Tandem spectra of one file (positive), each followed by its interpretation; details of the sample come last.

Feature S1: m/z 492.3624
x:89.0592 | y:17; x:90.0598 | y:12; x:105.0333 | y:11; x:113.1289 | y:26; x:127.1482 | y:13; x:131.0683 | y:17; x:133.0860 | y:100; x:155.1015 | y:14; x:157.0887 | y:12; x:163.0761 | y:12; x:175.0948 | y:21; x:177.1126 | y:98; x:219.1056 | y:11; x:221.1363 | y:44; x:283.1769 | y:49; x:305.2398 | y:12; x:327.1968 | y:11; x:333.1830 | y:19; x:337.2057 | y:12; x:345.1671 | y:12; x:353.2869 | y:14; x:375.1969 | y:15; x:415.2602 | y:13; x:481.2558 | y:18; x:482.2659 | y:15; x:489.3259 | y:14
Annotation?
Fragments with one fitting formula: 133.0860 C6H13O3+, 127.1482 C9H19+, 89.0592 C4H9O2+. Often a marker: 133.0860 (polyethylene glycol unit), 89.0592 (polyethylene glycol unit); isomers are possible. Formula: undetermined. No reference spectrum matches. It comes off at 7.3 min.

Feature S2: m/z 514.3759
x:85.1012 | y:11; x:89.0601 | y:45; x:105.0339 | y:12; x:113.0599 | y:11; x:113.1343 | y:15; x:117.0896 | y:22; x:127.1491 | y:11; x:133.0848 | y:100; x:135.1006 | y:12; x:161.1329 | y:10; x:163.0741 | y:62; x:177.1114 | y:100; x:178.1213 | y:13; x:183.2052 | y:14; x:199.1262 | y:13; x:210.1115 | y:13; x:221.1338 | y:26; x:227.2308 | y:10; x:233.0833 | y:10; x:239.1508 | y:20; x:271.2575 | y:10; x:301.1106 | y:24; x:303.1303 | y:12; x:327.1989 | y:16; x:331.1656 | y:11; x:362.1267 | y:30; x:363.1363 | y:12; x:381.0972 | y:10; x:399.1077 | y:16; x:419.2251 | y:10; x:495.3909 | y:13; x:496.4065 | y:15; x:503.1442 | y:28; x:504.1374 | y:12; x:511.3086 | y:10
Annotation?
Fragments with one fitting formula: 161.1329 C12H17+, 135.1006 C6H15O3+, 113.0599 C6H9O2+, 89.0601 C4H9O2+, 85.1012 C6H13+. Often a marker: 89.0601 (polyethylene glycol unit); isomers are possible. Formula: undetermined. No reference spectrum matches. It comes off at 7.3 min.

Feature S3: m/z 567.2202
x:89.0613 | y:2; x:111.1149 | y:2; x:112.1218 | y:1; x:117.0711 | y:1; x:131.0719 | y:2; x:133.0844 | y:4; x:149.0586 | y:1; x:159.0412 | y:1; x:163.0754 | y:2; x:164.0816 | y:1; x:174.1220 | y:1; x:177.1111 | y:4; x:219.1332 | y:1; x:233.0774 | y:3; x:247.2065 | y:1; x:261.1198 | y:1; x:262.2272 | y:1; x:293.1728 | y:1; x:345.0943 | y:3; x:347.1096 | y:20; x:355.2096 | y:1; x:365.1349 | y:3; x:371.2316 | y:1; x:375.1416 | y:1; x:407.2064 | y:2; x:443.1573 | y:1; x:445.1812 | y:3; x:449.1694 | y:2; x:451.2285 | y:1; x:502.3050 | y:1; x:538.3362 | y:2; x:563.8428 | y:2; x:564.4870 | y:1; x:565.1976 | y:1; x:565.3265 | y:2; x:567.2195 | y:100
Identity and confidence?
Best ion formula, uncertain: C29H36NaO10+. This scan alone may not settle the call. It comes off at 7.3 min.

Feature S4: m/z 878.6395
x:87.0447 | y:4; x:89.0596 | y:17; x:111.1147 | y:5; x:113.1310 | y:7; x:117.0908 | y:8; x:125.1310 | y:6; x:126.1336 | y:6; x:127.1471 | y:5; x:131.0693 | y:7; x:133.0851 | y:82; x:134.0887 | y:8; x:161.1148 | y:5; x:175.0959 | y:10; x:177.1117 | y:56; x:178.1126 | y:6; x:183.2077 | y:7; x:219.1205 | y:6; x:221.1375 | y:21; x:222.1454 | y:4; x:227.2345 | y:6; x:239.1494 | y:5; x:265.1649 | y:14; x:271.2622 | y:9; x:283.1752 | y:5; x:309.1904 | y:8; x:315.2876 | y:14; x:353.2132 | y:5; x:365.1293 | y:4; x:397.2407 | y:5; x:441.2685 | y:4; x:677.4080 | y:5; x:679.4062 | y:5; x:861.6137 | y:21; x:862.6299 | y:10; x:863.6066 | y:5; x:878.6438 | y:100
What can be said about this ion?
Losses from the precursor: NH3 to 861.6137. Fragments: 177.1117 C8H17O4+, 133.0851 C6H13O3+. C43H92NO16+; most likely C43H88O16 as [M+NH4]+. No structure assigned. It comes off at 7.3 min.
Structure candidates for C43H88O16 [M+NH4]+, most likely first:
- CCCCCCCCCCCCCOCCOCCOCCOCCOCCOCCOCCOCCOCCOCCOCCOCCOCCOCCOCCO: 0.42
- CC(C)CCCCCCCCCCOCCOCCOCCOCCOCCOCCOCCOCCOCCOCCOCCOCCOCCOCCOCCO: 0.07
- other: 0.51

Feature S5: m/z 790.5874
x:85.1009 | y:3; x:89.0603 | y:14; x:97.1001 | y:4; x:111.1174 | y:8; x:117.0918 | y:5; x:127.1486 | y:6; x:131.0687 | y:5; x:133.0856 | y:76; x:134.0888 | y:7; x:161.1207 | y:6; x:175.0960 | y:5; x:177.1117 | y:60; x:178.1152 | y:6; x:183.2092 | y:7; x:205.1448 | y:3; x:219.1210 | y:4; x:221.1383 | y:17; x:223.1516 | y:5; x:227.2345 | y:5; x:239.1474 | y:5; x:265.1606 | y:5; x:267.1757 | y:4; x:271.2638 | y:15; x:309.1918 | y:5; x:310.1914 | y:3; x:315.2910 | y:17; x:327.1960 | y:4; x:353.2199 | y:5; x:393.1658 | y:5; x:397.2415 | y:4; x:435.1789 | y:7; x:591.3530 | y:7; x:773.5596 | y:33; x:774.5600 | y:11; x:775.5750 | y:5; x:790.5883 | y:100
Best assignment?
Losses from the precursor: NH3 to 773.5596. Fragments: 773.5596 C39H81O14+, 177.1117 C8H17O4+, 133.0856 C6H13O3+. Best ion formula, uncertain: C39H84NO14+. It comes off at 7.4 min.

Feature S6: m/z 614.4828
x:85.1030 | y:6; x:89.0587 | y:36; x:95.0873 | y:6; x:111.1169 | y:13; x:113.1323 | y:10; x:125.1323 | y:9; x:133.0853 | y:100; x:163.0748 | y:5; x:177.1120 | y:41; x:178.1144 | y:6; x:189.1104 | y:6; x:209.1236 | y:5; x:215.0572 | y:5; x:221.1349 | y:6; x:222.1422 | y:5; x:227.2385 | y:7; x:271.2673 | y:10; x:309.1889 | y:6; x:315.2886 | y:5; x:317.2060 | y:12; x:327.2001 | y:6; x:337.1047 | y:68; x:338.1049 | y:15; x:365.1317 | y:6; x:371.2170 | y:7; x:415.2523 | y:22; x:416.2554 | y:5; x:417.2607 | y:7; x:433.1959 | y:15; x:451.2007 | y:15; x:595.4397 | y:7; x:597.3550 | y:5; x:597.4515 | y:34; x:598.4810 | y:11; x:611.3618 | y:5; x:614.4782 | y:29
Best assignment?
Fragment formulas: 415.2523 C18H39O10+, 177.1120 C8H17O4+, 133.0853 C6H13O3+, 89.0587 C4H9O2+. Best ion formula, uncertain: C31H68NO10+. It comes off at 7.4 min.
Structure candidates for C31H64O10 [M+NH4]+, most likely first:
- CCCCCCCCCCCCCOCCOCCOCCOCCOCCOCCOCCOCCOCCO: 0.33
- CC(C)CCCCCCCCCCOCCOCCOCCOCCOCCOCCOCCOCCOCCO: 0.04
- other: 0.63

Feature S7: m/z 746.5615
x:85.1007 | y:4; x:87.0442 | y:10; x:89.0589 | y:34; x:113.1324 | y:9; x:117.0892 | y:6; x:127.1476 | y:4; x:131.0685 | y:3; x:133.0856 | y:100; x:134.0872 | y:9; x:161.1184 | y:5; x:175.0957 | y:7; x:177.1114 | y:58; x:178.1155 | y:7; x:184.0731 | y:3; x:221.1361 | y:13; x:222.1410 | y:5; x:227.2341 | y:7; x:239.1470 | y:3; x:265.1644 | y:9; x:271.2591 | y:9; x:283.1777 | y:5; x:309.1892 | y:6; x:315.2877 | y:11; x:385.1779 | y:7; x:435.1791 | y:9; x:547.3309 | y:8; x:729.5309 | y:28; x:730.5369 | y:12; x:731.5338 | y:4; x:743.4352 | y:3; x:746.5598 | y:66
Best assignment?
Assigned ions: 177.1114 C8H17O4+, 133.0856 C6H13O3+, 89.0589 C4H9O2+. Best ion formula, uncertain: C37H80NO13+. It comes off at 7.4 min.
Structure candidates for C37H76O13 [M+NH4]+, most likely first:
- CCCCCCCCCCCCCOCCOCCOCCOCCOCCOCCOCCOCCOCCOCCOCCOCCO: 0.28
- CC(C)CCCCCCCCCCOCCOCCOCCOCCOCCOCCOCCOCCOCCOCCOCCOCCO: 0.04
- CCCCCCC(CCCCC)COCCOCCOCCOCCOCCOCCOCCOCCOCCOCCOCCOCCO: 0.03
- other: 0.65

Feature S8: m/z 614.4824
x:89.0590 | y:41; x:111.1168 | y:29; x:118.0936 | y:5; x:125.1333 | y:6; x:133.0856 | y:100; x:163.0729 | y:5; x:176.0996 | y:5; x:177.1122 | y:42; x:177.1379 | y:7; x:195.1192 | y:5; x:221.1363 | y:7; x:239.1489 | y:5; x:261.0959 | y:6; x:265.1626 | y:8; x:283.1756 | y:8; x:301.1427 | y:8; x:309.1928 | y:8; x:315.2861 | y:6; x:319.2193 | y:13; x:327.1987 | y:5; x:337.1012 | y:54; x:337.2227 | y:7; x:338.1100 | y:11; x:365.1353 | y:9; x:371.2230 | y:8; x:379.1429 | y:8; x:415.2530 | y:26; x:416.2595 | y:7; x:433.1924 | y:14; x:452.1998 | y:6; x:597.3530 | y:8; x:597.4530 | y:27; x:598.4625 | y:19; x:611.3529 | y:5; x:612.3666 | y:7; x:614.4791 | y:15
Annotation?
Peaks explained: 177.1122 C8H17O4+, 133.0856 C6H13O3+, 111.1168 C8H15+, 89.0590 C4H9O2+. Best ion formula, uncertain: C31H68NO10+. It comes off at 7.4 min.
Structure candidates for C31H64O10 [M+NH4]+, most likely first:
- CCCCCCCCCCCCCOCCOCCOCCOCCOCCOCCOCCOCCOCCO: 0.33
- CC(C)CCCCCCCCCCOCCOCCOCCOCCOCCOCCOCCOCCOCCO: 0.04
- other: 0.63

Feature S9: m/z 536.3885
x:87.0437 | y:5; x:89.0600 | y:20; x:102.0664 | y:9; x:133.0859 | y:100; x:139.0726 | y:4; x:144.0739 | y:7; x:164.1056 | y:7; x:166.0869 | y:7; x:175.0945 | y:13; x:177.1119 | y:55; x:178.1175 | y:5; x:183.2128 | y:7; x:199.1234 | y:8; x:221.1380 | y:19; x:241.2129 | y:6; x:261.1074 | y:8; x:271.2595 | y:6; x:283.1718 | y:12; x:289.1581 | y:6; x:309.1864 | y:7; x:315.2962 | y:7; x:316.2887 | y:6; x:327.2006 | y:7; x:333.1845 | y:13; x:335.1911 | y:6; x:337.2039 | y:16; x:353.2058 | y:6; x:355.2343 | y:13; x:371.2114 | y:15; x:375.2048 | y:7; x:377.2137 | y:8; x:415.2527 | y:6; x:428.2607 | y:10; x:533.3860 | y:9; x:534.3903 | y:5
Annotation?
Fragments with one fitting formula: 133.0859 C6H13O3+, 89.0600 C4H9O2+. Often a marker: 133.0859 (polyethylene glycol unit), 89.0600 (polyethylene glycol unit); isomers are possible. Formula: undetermined. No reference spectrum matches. It comes off at 7.4 min.

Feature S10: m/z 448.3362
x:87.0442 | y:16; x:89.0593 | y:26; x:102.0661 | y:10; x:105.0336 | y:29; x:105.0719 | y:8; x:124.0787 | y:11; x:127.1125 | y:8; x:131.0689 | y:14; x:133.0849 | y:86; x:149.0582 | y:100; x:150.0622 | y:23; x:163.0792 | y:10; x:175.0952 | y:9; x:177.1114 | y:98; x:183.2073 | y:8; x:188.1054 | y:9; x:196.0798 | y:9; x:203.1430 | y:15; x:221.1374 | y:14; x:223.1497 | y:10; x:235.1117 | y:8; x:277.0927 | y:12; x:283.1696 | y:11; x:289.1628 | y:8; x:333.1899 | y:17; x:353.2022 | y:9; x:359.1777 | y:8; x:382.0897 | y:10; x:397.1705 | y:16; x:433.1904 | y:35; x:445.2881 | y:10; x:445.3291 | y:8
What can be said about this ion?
Fragments with one fitting formula: 89.0593 C4H9O2+, 87.0442 C4H7O2+. Often a marker: 89.0593 (polyethylene glycol unit); isomers are possible. Formula: undetermined. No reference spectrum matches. It comes off at 7.4 min.

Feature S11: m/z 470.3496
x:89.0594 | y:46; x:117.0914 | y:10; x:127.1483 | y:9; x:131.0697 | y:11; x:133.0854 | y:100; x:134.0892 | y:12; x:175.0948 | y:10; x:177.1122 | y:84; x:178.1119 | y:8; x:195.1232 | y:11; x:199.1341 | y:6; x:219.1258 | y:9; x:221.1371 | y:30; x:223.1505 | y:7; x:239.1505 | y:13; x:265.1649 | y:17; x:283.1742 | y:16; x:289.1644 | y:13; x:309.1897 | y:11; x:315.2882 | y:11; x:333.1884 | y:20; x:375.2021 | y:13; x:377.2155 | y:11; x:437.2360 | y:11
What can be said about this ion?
Fragments with one fitting formula: 127.1483 C9H19+, 117.0914 C6H13O2+, 89.0594 C4H9O2+. Often a marker: 89.0594 (polyethylene glycol unit); isomers are possible. Formula: undetermined. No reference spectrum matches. It comes off at 7.4 min.

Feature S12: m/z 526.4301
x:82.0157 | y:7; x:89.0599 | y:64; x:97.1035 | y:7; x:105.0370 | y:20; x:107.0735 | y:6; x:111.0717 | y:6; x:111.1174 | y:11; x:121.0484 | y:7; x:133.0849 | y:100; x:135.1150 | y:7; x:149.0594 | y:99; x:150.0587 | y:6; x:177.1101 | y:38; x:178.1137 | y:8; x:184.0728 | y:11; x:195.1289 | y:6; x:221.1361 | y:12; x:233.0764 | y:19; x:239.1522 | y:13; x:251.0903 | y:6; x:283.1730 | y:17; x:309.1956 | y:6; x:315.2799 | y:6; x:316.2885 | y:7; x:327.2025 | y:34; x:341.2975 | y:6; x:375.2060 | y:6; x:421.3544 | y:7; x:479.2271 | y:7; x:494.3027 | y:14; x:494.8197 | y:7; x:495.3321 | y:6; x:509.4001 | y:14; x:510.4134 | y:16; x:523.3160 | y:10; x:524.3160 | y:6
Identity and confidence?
Best ion formula, uncertain: C27H60NO8+. This scan alone may not settle the call. It comes off at 7.4 min.
Structure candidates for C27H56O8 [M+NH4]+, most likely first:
- CCCCCCCCCCCCCOCCOCCOCCOCCOCCOCCOCCO: 0.09
- CC(C)CCCCCCCCCCOCCOCCOCCOCCOCCOCCOCCO: 0.05
- other: 0.86

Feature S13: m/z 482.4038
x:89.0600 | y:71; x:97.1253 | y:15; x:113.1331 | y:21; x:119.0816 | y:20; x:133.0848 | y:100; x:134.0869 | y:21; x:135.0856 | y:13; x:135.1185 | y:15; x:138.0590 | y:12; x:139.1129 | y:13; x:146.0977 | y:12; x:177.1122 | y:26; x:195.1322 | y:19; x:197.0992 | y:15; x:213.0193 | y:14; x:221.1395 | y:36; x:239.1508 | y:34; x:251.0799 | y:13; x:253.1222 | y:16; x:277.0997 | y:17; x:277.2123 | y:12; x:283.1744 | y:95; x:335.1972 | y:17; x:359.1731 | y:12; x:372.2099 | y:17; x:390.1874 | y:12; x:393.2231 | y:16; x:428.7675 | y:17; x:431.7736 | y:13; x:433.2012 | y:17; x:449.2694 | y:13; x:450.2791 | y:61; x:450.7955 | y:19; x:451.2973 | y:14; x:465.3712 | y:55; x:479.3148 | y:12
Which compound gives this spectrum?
Ion formula C25H56NO7+; adduct and structure open. This scan alone may not settle the call. It comes off at 7.5 min.

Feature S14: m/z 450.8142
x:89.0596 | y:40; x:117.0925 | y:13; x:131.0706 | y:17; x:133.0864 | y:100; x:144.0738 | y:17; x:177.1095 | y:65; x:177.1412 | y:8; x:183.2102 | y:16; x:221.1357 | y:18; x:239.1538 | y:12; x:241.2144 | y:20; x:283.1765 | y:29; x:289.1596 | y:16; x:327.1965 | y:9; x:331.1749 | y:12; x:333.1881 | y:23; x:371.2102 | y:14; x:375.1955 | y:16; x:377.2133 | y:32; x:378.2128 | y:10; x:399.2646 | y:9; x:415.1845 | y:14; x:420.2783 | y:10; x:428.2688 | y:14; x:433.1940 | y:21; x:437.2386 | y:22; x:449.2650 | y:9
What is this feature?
Fragments with one fitting formula: 133.0864 C6H13O3+, 131.0706 C6H11O3+, 89.0596 C4H9O2+. Often a marker: 133.0864 (polyethylene glycol unit), 89.0596 (polyethylene glycol unit); isomers are possible. Formula: undetermined. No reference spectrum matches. It comes off at 7.5 min.

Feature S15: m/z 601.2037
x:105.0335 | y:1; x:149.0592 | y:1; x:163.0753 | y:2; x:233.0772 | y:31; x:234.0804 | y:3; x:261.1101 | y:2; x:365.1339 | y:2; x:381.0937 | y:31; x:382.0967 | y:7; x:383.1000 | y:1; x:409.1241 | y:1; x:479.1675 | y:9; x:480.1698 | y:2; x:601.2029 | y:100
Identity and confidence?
Best ion formula, uncertain: C32H34NaO10+. This scan alone may not settle the call. It comes off at 7.5 min.

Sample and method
Organism: Homo sapiens
Mass spectrometer: maXis
Study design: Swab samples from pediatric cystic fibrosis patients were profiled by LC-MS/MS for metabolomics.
Clinical group: pediatric cystic fibrosis
Method: maXis LC-MS/MS
Project: Pediatric CF samples
MassIVE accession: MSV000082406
